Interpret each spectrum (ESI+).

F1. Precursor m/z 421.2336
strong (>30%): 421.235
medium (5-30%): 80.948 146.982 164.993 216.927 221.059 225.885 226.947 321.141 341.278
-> Tentatively Tri(butoxyethyl)phosphate, CCCCOCCOP(=O)(OCCOCCCC)OCCOCCCC (C18H39O7P, [M+Na]+). It comes off at 4.6 min.

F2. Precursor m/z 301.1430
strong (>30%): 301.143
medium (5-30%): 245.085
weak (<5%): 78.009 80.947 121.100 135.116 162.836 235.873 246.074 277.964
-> Ion formula probably C16H22NaO4+. A better scan would help confirm this. It comes off at 4.7 min.

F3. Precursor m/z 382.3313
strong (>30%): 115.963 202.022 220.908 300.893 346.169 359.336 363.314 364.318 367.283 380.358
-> Ion formula probably C23H44NO3+. It comes off at 5.0 min.

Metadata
Species: Homo sapiens
Mass spectrometer: maXis
Run type: standard
Project: DrugMetabolism
